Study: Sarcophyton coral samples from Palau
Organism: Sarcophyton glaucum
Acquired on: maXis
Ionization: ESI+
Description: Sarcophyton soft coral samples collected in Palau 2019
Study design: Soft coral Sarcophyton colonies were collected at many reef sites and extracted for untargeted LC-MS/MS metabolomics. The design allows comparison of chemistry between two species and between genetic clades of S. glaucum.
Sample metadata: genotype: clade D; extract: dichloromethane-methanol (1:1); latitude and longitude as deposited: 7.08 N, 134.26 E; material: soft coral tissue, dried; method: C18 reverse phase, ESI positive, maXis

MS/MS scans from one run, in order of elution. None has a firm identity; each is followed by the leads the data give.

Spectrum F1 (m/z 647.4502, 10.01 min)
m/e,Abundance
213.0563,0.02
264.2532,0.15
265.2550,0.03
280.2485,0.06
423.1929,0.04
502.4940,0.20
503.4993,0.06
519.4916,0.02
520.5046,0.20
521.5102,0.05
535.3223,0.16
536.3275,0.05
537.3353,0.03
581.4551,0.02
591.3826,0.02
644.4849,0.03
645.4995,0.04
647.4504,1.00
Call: Tentative composition C36H64NaO8+. This scan alone may not settle the call.

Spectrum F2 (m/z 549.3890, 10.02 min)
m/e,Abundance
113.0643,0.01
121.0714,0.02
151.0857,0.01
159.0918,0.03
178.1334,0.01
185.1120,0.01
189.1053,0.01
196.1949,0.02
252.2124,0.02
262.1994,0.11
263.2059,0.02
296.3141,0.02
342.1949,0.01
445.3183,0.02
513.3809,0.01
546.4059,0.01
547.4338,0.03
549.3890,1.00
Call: Formula: undetermined. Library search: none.

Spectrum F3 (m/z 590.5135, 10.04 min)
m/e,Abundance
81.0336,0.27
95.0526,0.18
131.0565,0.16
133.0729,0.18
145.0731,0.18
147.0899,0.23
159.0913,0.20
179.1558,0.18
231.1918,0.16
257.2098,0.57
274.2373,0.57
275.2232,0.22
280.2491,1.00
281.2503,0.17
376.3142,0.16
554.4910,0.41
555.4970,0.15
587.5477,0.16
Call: Neutral losses: 2 H2O to 554.4910. Low-mass fragments fit 81.0336 C5H5O+. Formula: undetermined. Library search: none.

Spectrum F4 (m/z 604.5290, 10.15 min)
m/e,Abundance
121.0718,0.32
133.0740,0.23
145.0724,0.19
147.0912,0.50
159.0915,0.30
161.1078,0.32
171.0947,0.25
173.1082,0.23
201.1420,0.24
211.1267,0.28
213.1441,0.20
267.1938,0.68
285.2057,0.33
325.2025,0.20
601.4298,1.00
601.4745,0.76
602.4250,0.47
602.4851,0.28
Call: Low-mass fragments fit 161.1078 C10H13N2+. Formula: undetermined. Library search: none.

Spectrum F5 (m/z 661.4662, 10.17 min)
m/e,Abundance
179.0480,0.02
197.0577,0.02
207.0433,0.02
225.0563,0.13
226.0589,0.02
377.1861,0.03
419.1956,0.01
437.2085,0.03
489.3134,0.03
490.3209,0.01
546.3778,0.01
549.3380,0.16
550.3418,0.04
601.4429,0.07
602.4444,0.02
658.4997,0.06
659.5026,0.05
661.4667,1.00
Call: Tentative composition C37H66NaO8+.

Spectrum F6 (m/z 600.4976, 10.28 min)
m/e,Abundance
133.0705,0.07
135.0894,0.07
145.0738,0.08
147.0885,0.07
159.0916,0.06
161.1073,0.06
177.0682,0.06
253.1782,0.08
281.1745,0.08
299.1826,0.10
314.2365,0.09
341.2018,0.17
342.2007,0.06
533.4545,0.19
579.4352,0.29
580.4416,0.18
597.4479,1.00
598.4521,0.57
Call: Low-mass fragments fit 161.1073 C10H13N2+. Formula: undetermined. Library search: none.

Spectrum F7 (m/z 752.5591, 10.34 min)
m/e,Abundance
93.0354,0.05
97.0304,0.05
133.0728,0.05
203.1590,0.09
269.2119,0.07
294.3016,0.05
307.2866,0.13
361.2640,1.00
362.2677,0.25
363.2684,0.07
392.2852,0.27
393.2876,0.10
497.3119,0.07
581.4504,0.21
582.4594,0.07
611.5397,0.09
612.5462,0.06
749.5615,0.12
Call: Tentative composition C43H79NO7P+. This scan alone may not settle the call.

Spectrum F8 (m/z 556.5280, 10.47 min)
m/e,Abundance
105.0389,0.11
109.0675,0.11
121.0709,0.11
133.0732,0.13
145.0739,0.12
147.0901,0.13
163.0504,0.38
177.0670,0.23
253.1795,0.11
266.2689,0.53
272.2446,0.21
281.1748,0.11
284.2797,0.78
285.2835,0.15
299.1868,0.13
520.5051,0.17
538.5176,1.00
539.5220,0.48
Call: Neutral losses: H2O to 538.5176, 2 H2O to 520.5051. Formula: undetermined. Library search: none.

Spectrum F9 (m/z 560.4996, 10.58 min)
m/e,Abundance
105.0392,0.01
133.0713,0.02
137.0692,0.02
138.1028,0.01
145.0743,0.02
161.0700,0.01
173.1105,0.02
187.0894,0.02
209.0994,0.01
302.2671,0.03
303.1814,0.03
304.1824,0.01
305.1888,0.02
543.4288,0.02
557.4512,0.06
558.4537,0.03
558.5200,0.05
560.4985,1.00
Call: Low-mass fragments fit 138.1028 C7H12N3+. Formula: undetermined. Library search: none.

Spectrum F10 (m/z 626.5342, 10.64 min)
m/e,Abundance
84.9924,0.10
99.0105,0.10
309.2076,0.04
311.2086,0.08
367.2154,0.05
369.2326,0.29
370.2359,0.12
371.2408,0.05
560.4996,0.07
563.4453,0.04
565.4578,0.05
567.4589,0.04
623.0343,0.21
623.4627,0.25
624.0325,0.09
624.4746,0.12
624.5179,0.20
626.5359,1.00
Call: Neutral losses: C3H9N to 567.4589. Formula: undetermined. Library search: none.

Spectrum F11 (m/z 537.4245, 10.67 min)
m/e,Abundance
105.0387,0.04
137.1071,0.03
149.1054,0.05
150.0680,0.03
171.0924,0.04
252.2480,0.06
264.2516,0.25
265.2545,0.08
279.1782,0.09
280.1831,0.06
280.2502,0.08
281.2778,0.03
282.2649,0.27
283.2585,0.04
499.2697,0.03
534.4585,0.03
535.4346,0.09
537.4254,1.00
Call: Low-mass fragments fit 137.1071 C8H13N2+. Formula: undetermined. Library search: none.

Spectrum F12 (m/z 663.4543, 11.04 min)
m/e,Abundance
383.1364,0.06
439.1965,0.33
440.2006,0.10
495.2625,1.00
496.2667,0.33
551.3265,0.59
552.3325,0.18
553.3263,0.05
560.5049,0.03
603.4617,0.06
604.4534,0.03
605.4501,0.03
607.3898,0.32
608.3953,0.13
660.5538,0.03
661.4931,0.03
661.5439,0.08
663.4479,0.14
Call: Ion formula C42H64O4P+; adduct and structure open. This scan alone may not settle the call.

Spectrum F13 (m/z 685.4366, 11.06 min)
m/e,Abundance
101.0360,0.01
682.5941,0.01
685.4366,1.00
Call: Likely Tris(2,4-di-tert-butylphenyl)phosphate, CC(C)(C)c1ccc(OP(=O)(Oc2ccc(C(C)(C)C)cc2C(C)(C)C)Oc2ccc(C(C)(C)C)cc2C(C)(C)C)c(C(C)(C)C)c1 (C42H63O4P, [M+Na]+). Likely class: Organic phosphoric acids and derivatives. This ion alone may not settle the call. Estimated probability 0.78.

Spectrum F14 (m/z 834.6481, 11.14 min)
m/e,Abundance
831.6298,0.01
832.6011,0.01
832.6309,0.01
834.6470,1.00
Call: Tentative composition C47H89NNaO9+. This ion alone may not settle the call.

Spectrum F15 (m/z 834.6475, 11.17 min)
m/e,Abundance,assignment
496.3237,0.01,C25H47NNaO7+
831.6077,0.01,
834.6479,1.00,C47H89NNaO9+ (precursor)
Call: A weak lead: HexCer 41:2;O3, C47H89NO9, [M+Na]+. This ion alone may not settle the call. Estimated probability 0.67.

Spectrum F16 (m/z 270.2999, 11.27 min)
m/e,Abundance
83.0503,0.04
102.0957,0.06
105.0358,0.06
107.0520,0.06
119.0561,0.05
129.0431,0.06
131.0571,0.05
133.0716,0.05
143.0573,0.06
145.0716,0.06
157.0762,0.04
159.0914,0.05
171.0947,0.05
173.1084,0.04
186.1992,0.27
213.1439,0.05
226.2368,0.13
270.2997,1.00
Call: Formula: undetermined. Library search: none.

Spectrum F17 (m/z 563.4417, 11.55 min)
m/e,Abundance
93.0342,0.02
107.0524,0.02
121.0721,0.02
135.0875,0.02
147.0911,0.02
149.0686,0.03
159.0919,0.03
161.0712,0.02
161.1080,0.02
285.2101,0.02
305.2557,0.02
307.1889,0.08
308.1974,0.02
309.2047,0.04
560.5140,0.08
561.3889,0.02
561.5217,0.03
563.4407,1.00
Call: Formula: undetermined. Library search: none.

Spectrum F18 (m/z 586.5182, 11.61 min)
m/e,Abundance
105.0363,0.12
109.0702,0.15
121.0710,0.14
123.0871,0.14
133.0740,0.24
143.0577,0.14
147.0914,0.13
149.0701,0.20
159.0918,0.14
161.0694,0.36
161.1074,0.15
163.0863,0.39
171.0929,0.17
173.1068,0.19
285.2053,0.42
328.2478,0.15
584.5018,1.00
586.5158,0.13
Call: Low-mass fragments fit 173.1068 C11H13N2+, 161.1074 C10H13N2+. Formula: undetermined. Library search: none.

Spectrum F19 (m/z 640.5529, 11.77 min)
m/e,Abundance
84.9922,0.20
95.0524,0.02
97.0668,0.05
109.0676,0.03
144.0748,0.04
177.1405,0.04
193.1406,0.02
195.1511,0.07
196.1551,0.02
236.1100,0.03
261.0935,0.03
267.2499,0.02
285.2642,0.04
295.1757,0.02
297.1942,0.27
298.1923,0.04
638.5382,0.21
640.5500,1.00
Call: Formula: undetermined. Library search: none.

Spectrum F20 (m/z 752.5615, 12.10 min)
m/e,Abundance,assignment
95.0519,0.06,
105.0390,0.05,
119.0537,0.07,
129.0244,0.06,
133.0731,0.06,
203.1584,0.07,
269.2082,0.06,
294.2985,0.08,
307.2884,0.06,
330.2694,0.06,
349.1904,0.13,
361.2645,1.00,
362.2654,0.21,
392.2822,0.31,
393.2911,0.05,
466.3246,0.06,
611.5411,0.13,C41H71O3+ loss of C2H8NO4P
749.5831,0.06,
Call: Tentative composition C43H79NO7P+. This scan alone may not settle the call. Estimated probability 0.72.

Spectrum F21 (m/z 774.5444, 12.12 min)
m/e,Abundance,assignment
104.0747,0.06,
120.9358,0.31,
145.9708,0.15,
163.9837,0.79,
307.2865,0.18,
414.2678,0.06,
445.2646,0.06,
463.2165,0.22,
611.5411,0.10,C41H71O3+ loss of C2H7NNaO4P
612.5435,0.07,
633.5220,0.42,
634.5279,0.17,
651.5331,0.06,
731.5013,1.00,C41H73NaO7P+ loss of C2H5N
732.5073,0.54,C41H74NaO7P+•
733.5091,0.11,
772.5725,0.21,
774.5440,0.95,C43H78NNaO7P+ (precursor)
Call: A weak lead: PE O-38:5, C43H78NO7P, [M+Na]+. This ion alone may not settle the call. Estimated probability 0.59.

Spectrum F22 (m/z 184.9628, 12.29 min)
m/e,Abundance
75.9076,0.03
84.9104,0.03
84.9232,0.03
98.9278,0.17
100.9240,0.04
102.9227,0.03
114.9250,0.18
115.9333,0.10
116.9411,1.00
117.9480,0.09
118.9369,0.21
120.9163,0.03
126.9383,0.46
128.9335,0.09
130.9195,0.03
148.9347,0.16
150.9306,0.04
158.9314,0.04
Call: Reads as inorganic or metal-containing ion. Estimated probability 0.80.

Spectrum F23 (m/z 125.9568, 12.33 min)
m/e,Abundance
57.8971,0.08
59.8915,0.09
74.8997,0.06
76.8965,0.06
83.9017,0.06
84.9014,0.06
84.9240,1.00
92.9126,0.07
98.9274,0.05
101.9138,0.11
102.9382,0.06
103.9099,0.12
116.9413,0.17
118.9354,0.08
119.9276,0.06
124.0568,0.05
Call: Reads as inorganic or metal-containing ion. Estimated probability 0.80.

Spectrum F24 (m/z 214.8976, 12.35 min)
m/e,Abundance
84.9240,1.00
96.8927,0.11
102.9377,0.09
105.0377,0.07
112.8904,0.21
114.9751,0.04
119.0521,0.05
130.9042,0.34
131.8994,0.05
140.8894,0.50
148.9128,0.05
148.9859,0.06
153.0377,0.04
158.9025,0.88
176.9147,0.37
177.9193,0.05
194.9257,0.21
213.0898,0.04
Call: Reads as inorganic or metal-containing ion. Estimated probability 0.80.

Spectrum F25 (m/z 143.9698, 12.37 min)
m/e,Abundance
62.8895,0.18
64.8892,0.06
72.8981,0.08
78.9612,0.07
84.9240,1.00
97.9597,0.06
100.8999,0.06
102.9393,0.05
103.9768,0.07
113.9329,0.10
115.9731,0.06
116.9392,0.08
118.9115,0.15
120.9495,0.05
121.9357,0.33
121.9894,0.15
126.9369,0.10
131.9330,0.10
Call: Reads as inorganic or metal-containing ion. Estimated probability 0.80.

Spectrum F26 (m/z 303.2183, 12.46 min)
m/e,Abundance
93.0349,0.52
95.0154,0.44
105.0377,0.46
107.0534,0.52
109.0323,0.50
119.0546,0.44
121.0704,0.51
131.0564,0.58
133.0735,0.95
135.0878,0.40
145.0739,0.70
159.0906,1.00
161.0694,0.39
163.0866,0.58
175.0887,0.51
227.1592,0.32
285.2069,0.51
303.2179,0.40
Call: Neutral losses: H2O to 285.2069. Formula: undetermined. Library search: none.

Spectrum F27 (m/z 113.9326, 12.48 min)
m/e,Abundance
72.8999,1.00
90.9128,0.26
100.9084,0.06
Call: Reads as inorganic or metal-containing ion. Estimated probability 0.80.
